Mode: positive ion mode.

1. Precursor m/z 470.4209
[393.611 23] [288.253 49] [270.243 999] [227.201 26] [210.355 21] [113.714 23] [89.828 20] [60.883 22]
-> Ion C28H56NO4+, likely [M+H]+ of C28H55NO4; structure open. Likely class: Fatty Acyls.
Candidates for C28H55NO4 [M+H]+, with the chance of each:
2-[dodecanoyl(2-hydroxyethyl)amino]ethyl dodecanoate, CCCCCCCCCCCC(=O)OCCN(CCO)C(=O)CCCCCCCCCCC: 0.43
2-(2-dodecanoyloxyethylamino)ethyl dodecanoate, CCCCCCCCCCCC(=O)OCCNCCOC(=O)CCCCCCCCCCC: 0.08
something else: 0.49
Annotated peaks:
270.243 = C16H32NO2+
288.253 = C16H34NO3+ (C12H22O lost)

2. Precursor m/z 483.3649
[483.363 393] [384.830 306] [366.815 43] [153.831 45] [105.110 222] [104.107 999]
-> Tentatively CCCCC(CCCC)CCCCCCOCC(COP(=O)([O-])OCC[N+](C)(C)C)OC or a related isomer (C24H52NO6P, [M+H]+). Likely class: Glycerophospholipids. The selected precursor is its M+1 isotope peak.

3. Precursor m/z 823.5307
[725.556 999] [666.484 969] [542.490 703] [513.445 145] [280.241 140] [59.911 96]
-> Ion formula probably C44H81KO9P+. This ion alone may not settle the call.

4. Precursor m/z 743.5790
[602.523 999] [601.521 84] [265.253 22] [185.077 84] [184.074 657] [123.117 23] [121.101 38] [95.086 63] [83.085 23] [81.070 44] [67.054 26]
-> Ion formula probably C42H81NO7P+. The selected precursor is its M+1 isotope peak.

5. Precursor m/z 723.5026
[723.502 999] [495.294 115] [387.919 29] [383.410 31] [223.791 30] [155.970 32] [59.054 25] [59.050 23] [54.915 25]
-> Ion formula probably C39H72NaO10+.

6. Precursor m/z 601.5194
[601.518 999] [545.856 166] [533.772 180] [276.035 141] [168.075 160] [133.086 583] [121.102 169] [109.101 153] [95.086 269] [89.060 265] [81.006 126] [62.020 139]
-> Small ions: 133.086 C6H13O3+, 121.102 C9H13+, 109.101 C8H13+, 95.086 C7H11+, 89.060 C4H9O2+. Commonly read as 133.086 (polyethylene glycol unit), 89.060 (polyethylene glycol unit), though other structures fit.

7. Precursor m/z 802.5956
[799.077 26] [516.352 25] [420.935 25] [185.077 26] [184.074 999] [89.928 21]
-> Probably PC 36:2;O, C44H84NO9P, as [M+H]+.
Annotated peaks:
184.074 = C5H15NO4P+

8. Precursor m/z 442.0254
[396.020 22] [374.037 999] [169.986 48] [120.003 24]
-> Formula candidates: C17H21BrN3O2S2+ 0.16; C15H17NNaO9S2+ 0.09.

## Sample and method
Organism: Homo sapiens
Instrument: Thermo Q Exactive Orbitrap
Study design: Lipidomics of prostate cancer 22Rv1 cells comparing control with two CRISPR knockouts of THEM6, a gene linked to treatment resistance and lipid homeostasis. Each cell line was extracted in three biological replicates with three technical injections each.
Preparation in this study: Monophasic extraction from cell plates with butanol-methanol 1:1; reversed-phase Acquity CSH C18 (100 x 2.1 mm, 1.7 um) LC, Thermo Q Exactive Orbitrap, positive mode.
Strain: 22Rv1
Genotype: THEM6 knockout 1 (CRISPR)
Material: prostate cancer cells
Extract: butanol-methanol 1:1
Title: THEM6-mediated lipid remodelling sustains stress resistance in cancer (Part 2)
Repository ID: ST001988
